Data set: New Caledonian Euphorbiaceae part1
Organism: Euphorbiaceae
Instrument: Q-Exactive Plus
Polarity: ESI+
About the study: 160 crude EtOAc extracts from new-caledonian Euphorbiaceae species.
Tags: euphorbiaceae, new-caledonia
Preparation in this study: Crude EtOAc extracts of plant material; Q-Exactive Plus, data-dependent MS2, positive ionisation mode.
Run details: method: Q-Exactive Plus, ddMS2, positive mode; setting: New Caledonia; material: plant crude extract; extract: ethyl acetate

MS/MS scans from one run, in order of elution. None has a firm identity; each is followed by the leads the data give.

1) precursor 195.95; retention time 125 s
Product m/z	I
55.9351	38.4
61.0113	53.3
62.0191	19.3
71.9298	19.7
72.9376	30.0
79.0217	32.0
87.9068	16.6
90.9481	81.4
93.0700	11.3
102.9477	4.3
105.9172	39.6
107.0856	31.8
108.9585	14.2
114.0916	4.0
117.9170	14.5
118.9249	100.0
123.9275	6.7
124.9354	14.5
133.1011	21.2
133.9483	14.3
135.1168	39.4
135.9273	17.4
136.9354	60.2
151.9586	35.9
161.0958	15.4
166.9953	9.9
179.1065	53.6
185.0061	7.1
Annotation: Likely iron adduct ion: FeC4H4N4S+.

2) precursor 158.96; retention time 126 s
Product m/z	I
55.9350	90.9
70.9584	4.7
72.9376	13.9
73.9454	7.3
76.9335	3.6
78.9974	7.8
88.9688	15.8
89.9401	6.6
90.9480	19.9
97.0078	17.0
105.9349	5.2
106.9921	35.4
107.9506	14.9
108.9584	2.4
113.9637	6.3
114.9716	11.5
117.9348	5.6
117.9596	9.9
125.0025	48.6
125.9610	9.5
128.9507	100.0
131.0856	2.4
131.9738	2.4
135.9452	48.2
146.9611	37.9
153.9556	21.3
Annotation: Reads as inorganic or metal-containing ion.

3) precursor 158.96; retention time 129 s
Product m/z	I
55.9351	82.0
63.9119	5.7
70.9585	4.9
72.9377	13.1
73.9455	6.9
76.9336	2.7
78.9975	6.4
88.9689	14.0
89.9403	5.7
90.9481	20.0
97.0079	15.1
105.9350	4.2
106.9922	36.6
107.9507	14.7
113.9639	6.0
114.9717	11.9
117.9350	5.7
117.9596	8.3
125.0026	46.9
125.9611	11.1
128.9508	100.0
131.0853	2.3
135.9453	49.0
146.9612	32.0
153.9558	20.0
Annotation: Reads as inorganic or metal-containing ion.

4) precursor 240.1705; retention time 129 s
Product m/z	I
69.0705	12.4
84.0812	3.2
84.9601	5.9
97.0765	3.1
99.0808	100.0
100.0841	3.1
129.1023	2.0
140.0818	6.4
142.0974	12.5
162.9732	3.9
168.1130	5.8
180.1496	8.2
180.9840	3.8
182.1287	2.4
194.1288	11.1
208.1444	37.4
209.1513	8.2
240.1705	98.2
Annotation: By mass alone: 142.0974 C6H12N3O+, 99.0808 C6H11O+, 69.0705 C5H9+. No confident formula. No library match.

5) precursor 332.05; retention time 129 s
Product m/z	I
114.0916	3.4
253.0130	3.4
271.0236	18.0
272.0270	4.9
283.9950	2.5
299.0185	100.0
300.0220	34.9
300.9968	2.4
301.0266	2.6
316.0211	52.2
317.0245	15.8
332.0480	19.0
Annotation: Tentative composition C16H11O8+. What was isolated is the M+1 isotope of that ion.

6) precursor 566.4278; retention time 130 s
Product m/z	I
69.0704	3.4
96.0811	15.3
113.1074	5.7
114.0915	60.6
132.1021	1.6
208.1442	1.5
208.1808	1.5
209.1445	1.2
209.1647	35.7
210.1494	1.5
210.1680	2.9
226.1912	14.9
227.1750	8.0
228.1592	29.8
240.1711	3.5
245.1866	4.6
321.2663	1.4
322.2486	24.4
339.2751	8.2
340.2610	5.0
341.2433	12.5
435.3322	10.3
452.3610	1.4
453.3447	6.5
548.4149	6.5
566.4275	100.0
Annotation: By mass alone: 113.1074 C6H13N2+, 96.0811 C6H10N+, 69.0704 C5H9+. No confident formula. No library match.

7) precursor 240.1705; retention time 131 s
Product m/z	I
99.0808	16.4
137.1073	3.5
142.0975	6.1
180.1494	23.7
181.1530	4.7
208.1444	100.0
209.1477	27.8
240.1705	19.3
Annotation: By mass alone: 142.0975 C6H12N3O+, 99.0808 C6H11O+. No confident formula. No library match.

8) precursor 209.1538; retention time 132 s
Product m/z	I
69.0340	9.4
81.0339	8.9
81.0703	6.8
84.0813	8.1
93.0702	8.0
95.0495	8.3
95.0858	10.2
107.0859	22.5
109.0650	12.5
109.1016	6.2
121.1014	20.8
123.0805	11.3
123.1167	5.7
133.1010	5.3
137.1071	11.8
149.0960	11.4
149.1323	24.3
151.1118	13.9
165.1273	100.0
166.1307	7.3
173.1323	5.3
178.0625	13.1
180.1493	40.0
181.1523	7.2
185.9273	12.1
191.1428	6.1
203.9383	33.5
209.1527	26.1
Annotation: By mass alone: 149.1323 C11H17+, 109.0650 C7H9O+, 107.0859 C8H11+. No confident formula. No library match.

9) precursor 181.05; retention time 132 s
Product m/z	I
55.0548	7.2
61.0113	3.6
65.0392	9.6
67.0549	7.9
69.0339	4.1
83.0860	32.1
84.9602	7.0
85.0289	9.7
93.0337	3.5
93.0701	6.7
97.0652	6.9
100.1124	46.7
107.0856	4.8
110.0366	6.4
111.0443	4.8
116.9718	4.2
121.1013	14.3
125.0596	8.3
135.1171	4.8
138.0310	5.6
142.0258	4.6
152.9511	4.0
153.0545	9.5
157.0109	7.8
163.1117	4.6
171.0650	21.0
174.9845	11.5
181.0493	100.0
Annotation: By mass alone: 85.0289 C4H5O2+, 67.0549 C5H7+, 65.0392 C5H5+. No confident formula. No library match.

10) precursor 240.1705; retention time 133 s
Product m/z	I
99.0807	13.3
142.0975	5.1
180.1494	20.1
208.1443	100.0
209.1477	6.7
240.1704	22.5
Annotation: By mass alone: 142.0975 C6H12N3O+, 99.0807 C6H11O+. No confident formula. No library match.

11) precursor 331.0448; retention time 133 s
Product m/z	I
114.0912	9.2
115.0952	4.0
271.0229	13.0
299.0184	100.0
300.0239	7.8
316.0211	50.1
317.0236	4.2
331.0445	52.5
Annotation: No confident formula. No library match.

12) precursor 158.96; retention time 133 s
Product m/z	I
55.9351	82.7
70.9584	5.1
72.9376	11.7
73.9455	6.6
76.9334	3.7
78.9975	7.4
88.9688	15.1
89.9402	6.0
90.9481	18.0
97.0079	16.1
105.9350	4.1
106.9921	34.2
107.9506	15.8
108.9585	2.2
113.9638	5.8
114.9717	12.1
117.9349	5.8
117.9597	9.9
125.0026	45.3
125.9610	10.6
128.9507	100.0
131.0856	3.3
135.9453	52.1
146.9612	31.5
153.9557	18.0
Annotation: Reads as inorganic or metal-containing ion.

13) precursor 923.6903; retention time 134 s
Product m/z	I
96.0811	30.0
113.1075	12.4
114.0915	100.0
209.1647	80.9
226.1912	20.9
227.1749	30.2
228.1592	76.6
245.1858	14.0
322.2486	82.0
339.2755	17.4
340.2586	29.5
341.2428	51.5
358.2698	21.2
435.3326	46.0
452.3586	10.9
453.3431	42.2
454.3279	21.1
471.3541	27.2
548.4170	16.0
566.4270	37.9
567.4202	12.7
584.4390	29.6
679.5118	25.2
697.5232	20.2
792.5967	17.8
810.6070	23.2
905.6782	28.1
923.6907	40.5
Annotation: By mass alone: 113.1075 C6H13N2+, 96.0811 C6H10N+. No confident formula. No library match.

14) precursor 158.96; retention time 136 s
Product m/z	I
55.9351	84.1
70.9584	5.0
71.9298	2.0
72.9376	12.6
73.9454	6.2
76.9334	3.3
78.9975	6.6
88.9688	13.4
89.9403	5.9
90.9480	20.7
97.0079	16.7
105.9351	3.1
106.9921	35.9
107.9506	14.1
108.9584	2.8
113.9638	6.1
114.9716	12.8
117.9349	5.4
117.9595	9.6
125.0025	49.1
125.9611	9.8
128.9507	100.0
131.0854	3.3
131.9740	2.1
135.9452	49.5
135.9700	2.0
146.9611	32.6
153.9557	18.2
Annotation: Reads as inorganic or metal-containing ion.

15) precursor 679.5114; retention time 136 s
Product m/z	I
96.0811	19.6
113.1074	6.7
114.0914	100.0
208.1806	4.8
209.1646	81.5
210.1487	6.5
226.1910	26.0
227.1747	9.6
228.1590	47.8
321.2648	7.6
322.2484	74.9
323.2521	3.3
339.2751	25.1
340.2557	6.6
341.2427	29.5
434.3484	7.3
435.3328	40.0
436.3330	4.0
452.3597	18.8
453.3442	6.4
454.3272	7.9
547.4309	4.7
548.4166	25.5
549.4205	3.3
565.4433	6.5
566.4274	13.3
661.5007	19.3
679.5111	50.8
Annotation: By mass alone: 113.1074 C6H13N2+, 96.0811 C6H10N+. No confident formula. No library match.

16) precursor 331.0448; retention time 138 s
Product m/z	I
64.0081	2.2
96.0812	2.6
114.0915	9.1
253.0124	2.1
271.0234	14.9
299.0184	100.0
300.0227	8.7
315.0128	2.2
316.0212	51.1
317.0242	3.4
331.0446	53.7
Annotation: No confident formula. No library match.

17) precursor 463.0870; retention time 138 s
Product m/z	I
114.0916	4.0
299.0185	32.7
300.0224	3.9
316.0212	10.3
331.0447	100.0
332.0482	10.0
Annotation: No confident formula. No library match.

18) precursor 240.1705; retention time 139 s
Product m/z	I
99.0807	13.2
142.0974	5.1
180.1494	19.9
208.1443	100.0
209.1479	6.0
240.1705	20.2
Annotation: By mass alone: 142.0974 C6H12N3O+, 99.0807 C6H11O+. No confident formula. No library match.

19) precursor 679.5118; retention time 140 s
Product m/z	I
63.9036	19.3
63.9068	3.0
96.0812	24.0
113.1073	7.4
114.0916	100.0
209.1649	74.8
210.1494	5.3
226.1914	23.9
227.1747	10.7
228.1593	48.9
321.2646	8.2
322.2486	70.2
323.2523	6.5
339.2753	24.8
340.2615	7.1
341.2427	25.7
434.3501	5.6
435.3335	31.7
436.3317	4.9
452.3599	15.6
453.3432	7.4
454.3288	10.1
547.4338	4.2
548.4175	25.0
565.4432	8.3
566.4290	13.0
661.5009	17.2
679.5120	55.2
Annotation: By mass alone: 114.0916 C6H12NO+, 113.1073 C6H13N2+, 96.0812 C6H10N+. No confident formula. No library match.
